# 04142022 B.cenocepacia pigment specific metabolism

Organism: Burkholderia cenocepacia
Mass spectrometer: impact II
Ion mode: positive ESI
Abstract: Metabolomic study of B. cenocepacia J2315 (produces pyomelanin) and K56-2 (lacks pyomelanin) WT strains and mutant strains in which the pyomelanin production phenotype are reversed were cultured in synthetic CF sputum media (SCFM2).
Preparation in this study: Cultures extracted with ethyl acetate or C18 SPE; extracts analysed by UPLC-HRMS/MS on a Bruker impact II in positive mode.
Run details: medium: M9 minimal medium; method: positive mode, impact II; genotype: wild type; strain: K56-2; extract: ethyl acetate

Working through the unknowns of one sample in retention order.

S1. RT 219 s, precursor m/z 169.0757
vs [> 50 %]: 169.0759 [C11H9N2+ precursor]
s [15–50 %]: 115.0542 [C9H7+ loss of C2H2N2]
m [4–15 %]: 142.0655 [C10H8N+ loss of HCN]
w [≤ 4 %]: 116.0571
Identity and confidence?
Tentatively Norharman, c1ccc2c(c1)[nH]c1cnccc12 or a related isomer (C11H8N2, [M+H]+). Confidence 0.54.
Possible structures for C11H8N2 [M+H]+ (probability): Norharman, c1ccc2c(c1)[nH]c1cnccc12 (0.47); 5-Carboline, c1ccc2c(c1)[nH]c1ccncc12 (0.04); none of these (0.49)

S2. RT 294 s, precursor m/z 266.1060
vs [> 50 %]: 182.0493 [C6H8N5S+ (piece *Nc1nc(SC)nc2nc[nH]c12)] 266.1069 [C11H16N5OS+ precursor]
s [15–50 %]: 134.0458 [C5H4N5+]
m [4–15 %]: 165.0229 [C6H5N4S+ (piece *c1nc(SC)nc2nc[nH]c12)] 183.0504 248.0974
Identity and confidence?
[M+H]+ of C11H15N5OS, probably CSc1nc(NCC=C(C)CO)c2[nH]cnc2n1. Confidence 0.73.
Possible structures for C11H15N5OS [M+H]+ (probability): CSc1nc(NCC=C(C)CO)c2[nH]cnc2n1 (0.73); none of these (0.27)

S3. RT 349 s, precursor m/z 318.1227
vs [> 50 %]: 318.1234 [C19H16N3O2+ precursor]
s [15–50 %]: 171.0906 [C11H11N2+] 182.0831 [C12H10N2+•]
m [4–15 %]: 119.0492 [C8H7O+] 163.0753 [C10H11O2+] 181.0770
Best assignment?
Tentative composition C19H16N3O2+. Confidence 0.75.

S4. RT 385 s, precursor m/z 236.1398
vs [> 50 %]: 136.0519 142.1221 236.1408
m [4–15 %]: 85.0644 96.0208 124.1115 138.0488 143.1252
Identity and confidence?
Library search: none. Formula candidates: C12H18N3O2+ (76% of fragment height).

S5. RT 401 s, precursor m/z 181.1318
vs [> 50 %]: 149.1069 [C9H13N2+ loss of CH4O]
s [15–50 %]: 164.1302 [C10H16N2+•]
m [4–15 %]: 91.0535 [C7H7+ loss of C3H10N2O] 103.0538 [C8H7+ loss of C2H10N2O] 121.0653 [C8H9O+ loss of C2H8N2] 133.0756 [C8H9N2+ loss of C2H8O] 134.0835 148.0992 150.1102 151.0856 [C8H11N2O+ loss of C2H6] 163.1224 [C10H15N2+ loss of H2O] 181.1329 [C10H17N2O+ precursor]
Best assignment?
C10H17N2O+; most likely C10H16N2O as [M+H]+. No structure assigned. Confidence 0.89.
Possible structures for C10H16N2O [M+H]+ (probability): 1-oxido-2,5-di(propan-2-yl)pyrazin-1-ium, CC(C)c1c[n+]([O-])c(C(C)C)cn1 (0.27); none of these (0.73)

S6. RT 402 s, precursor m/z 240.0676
vs [> 50 %]: 120.0440 [C7H6NO+] 146.0597 [C9H8NO+ loss of C2H6O2S]
s [15–50 %]: 92.0488 [C6H6N+] 94.0645 [C6H8N+] 132.0435 [C8H6NO+] 174.0551 [C10H8NO2+ loss of CH6OS] 192.0655 [C10H10NO3+ loss of CH4S]
m [4–15 %]: 99.0072 [C4H3O3+] 104.0490 [C7H6N+] 118.0655 [C8H8N+] 119.0160 [C4H7O2S+] 121.0478 128.0491 [C9H6N+] 138.0490 142.1227 147.0625 150.0543 [C8H8NO2+ loss of C3H6OS] 193.0688 194.0638 [C10H12NOS+ loss of CH2O2] 222.0575 [C11H12NO2S+ loss of H2O] 238.1397
Which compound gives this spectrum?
Tentatively Thiobutacin, CSC(CC(=O)c1ccccc1N)C(=O)O (C11H13NO3S, [M+H]+). Confidence 0.69.
Possible structures for C11H13NO3S [M+H]+ (probability): Thiobutacin, CSC(CC(=O)c1ccccc1N)C(=O)O (0.69); 4-anilino-2-methylsulfanyl-4-oxobutanoic acid, CSC(CC(=O)Nc1ccccc1)C(=O)O (0.06); none of these (0.25)

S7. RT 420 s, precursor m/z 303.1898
vs [> 50 %]: 114.0542 [C5H8NO2+] 131.0812 [C5H11N2O2+] 159.0757 [C6H11N2O3+] 177.0865 [C6H13N2O4+]
s [15–50 %]: 68.0490 [C4H6N+] 86.0594 [C4H8NO+] 303.1912 [C14H27N2O5+ precursor]
m [4–15 %]: 69.0335 [C4H5O+] 70.0644 [C4H8N+] 85.0752 [C4H9N2+] 87.0435 [C4H7O2+] 113.0705 [C5H9N2O+] 115.0580 115.0748 [C6H11O2+] 116.0703 [C5H10NO2+] 127.1113 [C8H15O+] 133.0848 144.0655 [C6H10NO3+] 160.0793 178.0907
Which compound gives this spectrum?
C14H27N2O5+; most likely C14H26N2O5 as [M+H]+. No structure assigned. Likely class: Carboxylic acids and derivatives. Confidence 0.86.

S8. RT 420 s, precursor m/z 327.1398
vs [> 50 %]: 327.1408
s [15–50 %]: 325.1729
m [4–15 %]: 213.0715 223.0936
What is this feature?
Ion formula C14H24NaO7+; adduct and structure open. This scan alone may not settle the call.

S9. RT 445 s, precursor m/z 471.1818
vs [> 50 %]: 471.1830 [C20H32NaO11+ precursor]
s [15–50 %]: 195.0626 [C8H12NaO4+] 281.0992 [C12H18NaO6+]
m [4–15 %]: 213.0732 [C8H14NaO5+] 250.1415 299.1096 [C12H20NaO7+]
w [≤ 4 %]: 245.0775 [C12H14NaO4+] 367.1385 [C18H23O8+]
What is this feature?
[M+Na]+ of C20H32O11, probably CC(O)CC(=O)OC(C)CC(=O)OC(C)CC(=O)OC(C)CC(=O)OC(C)CC(=O)O. Likely class: Carboxylic acids and derivatives. This scan alone may not settle the call. Confidence 0.73.
Possible structures for C20H32O11 [M+Na]+ (probability): CC(O)CC(=O)OC(C)CC(=O)OC(C)CC(=O)OC(C)CC(=O)OC(C)CC(=O)O (0.73); none of these (0.27)

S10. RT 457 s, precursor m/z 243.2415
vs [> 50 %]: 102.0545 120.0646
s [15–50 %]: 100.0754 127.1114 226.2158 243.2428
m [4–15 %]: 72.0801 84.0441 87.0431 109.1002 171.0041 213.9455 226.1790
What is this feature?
Tentative composition C14H31N2O+. This scan alone may not settle the call. Much of the strong signal is not assigned to this ion.

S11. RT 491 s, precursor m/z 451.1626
vs [> 50 %]: 175.0152 [C6H8O4P+] 395.1015 [C15H25O8P2+ loss of C4H8]
s [15–50 %]: 83.0485 [C5H7O+] 117.0093 147.0193 [C5H8O3P+] 165.0308 [C5H10O4P+] 227.0463 [C10H12O4P+] 331.1302 451.1645 [C19H33O8P2+ precursor]
m [4–15 %]: 82.9887 [H4O3P+] 135.0196 [C4H8O3P+] 147.1156 [C11H15+] 176.0187 181.0263 [C5H10O5P+] 231.0777 [C10H16O4P+] 275.0677 313.1190 [C15H22O5P+] 339.0381 [C11H17O8P2+] 377.0916 [C15H23O7P2+ loss of C4H10O] 387.1934 396.1043
Identity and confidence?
Tentative composition C19H33O8P2+. Confidence 0.61.

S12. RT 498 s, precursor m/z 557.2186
vs [> 50 %]: 281.0991 [C12H18NaO6+] 557.2194 [C24H38NaO13+ precursor]
s [15–50 %]: 195.0622 [C8H12NaO4+] 213.0723 [C8H14NaO5+] 299.1092 [C12H20NaO7+] 367.1371
m [4–15 %]: 196.0651 282.1035 368.1387 385.1468 471.1825
w [≤ 4 %]: 300.1161
Annotation?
[M+Na]+ of C24H38O13, probably CC(O)CC(=O)OC(C)CC(=O)OC(C)CC(=O)OC(C)CC(=O)OC(C)CC(=O)OC(C)CC(=O)O. Likely class: Carboxylic acids and derivatives. Confidence 0.79.
Possible structures for C24H38O13 [M+Na]+ (probability): CC(O)CC(=O)OC(C)CC(=O)OC(C)CC(=O)OC(C)CC(=O)OC(C)CC(=O)OC(C)CC(=O)O (0.79); none of these (0.21)

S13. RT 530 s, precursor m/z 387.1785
vs [> 50 %]: 105.0694 [C8H9+]
s [15–50 %]: 119.0486 [C8H7O+]
m [4–15 %]: 106.0729 121.0641 [C8H9O+]
Identity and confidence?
Tentatively Cc1ccc(C2OC3COC(c4ccc(C)cc4)OC3C(C(O)CO)O2)cc1 (C22H26O6, [M+H]+). Confidence 0.51.
Possible structures for C22H26O6 [M+H]+ (probability): Cc1ccc(C2OC3COC(c4ccc(C)cc4)OC3C(C(O)CO)O2)cc1 (0.51); Cc1ccc(C2OCC(C3OC(c4ccc(C)cc4)OC3C(O)CO)O2)cc1 (0.05); Cc1ccc(C2OCC(C(O)C(O)C3COC(c4ccc(C)cc4)O3)O2)cc1 (0.04); none of these (0.40)

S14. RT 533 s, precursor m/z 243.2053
vs [> 50 %]: 99.0913 [C5H11N2+]
s [15–50 %]: 82.0648 [C5H8N+] 83.0724 100.0986 226.2033
m [4–15 %]: 72.0804 [C4H10N+] 84.0441 [C4H6NO+] 85.0757 [C4H9N2+] 100.0753 [C5H10NO+] 112.0752 [C6H10NO+] 117.1017 [C5H13N2O+] 127.1116 [C8H15O+] 207.1858 [C13H23N2+ loss of 2 H2O] 209.2004 225.1966 [C13H25N2O+ loss of H2O] 227.2069
What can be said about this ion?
Tentative composition C13H27N2O2+. Confidence 0.75.

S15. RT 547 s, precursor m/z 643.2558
vs [> 50 %]: 281.0992 [C12H18NaO6+] 643.2559 [C28H44NaO15+ precursor]
s [15–50 %]: 195.0625 [C8H12NaO4+] 299.1104 367.1361
m [4–15 %]: 213.0739 [C8H14NaO5+] 282.1013 368.1394 385.1469 453.1732 471.1835
w [≤ 4 %]: 454.1781 539.2098 557.2198
Annotation?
[M+Na]+ of C28H44O15, probably CC(O)CC(=O)OC(C)CC(=O)OC(C)CC(=O)OC(C)CC(=O)OC(C)CC(=O)OC(C)CC(=O)OC(C)CC(=O)O. Likely class: Carboxylic acids and derivatives. Confidence 0.80.
Possible structures for C28H44O15 [M+Na]+ (probability): CC(O)CC(=O)OC(C)CC(=O)OC(C)CC(=O)OC(C)CC(=O)OC(C)CC(=O)OC(C)CC(=O)OC(C)CC(=O)O (0.80); none of these (0.20)

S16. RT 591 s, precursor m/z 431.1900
vs [> 50 %]: 69.0332 [C4H5O+] 155.0702 [C8H11O3+]
s [15–50 %]: 241.1073 [C12H17O5+]
m [4–15 %]: 87.0438 [C4H7O2+] 156.0729 173.0806 [C8H13O4+] 259.1177 [C12H19O6+] 345.1551 [C16H25O8+ loss of C4H6O2]
Which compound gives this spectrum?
Tentatively CC1CC(=O)OC(C)CC(=O)OC(C)CC(=O)OC(C)CC(=O)OC(C)CC(=O)O1 (C20H30O10, [M+H]+). Likely class: Carboxylic acids and derivatives. Confidence 0.56.
Possible structures for C20H30O10 [M+H]+ (probability): CC1CC(=O)OC(C)CC(=O)OC(C)CC(=O)OC(C)CC(=O)OC(C)CC(=O)O1 (0.56); none of these (0.44)

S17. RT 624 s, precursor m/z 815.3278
vs [> 50 %]: 815.3291 [C36H56NaO19+ precursor]
s [15–50 %]: 281.0997 367.1358 453.1732
m [4–15 %]: 195.0629 [C8H12NaO4+] 299.1095 [C12H20NaO7+] 368.1384 385.1465 454.1761 471.1840 539.2114 625.2465
What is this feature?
[M+Na]+ of C36H56O19, probably CC(O)CC(=O)OC(C)CC(=O)OC(C)CC(=O)OC(C)CC(=O)OC(C)CC(=O)OC(C)CC(=O)OC(C)CC(=O)OC(C)CC(=O)OC(C)CC(=O)O. Likely class: Carboxylic acids and derivatives. Confidence 0.79.
Possible structures for C36H56O19 [M+Na]+ (probability): CC(O)CC(=O)OC(C)CC(=O)OC(C)CC(=O)OC(C)CC(=O)OC(C)CC(=O)OC(C)CC(=O)OC(C)CC(=O)OC(C)CC(=O)OC(C)CC(=O)O (0.79); none of these (0.21)

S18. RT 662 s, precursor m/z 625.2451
vs [> 50 %]: 281.0999 324.2258 625.2462 [C28H42NaO14+ precursor]
s [15–50 %]: 195.0627 [C8H12NaO4+] 207.1593 [C10H23O4+] 251.1730 325.2292 367.1371 453.1747 [C22H29O10+]
m [4–15 %]: 95.0340 [C2H7O4+] 108.0414 239.1489 [C10H23O6+] 252.1757 282.1023 294.2285 368.1412 539.2125 [C26H35O12+ loss of C2H7NaO2] 623.0335
w [≤ 4 %]: 178.1186
Best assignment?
Tentatively CC1CC(=O)OC(C)CC(=O)OC(C)CC(=O)OC(C)CC(=O)OC(C)CC(=O)OC(C)CC(=O)OC(C)CC(=O)O1 (C28H42O14, [M+Na]+). Confidence 0.64.
Possible structures for C28H42O14 [M+Na]+ (probability): CC1CC(=O)OC(C)CC(=O)OC(C)CC(=O)OC(C)CC(=O)OC(C)CC(=O)OC(C)CC(=O)OC(C)CC(=O)O1 (0.64); CCC1OC(=O)C(CC)OC(=O)C(CC)OC(=O)C(CC)OC(=O)C(CC)OC(=O)C(CC)OC(=O)C(CC)OC1=O (0.10); none of these (0.26)

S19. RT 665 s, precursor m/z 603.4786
vs [> 50 %]: 272.2463
s [15–50 %]: 185.1775 255.2433 [C15H31N2O+] 273.2490
m [4–15 %]: 69.0332 [C4H5O+] 73.0522 86.0597 [C4H8NO+] 100.0763 [C5H10NO+] 142.1228 [C8H16NO+] 155.0706 [C8H11O3+] 186.1799 241.1081 [C13H13N4O+] 302.2446
Best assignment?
Tentative composition C30H63N6O6+. Confidence 0.82.
Possible structures for C15H31N3O3 [2M+H]+ (probability): CCCCCCCCCC(=O)NCC(C(C)C)[N+]([O-])=NO (in silico) (0.21); none of these (0.79)
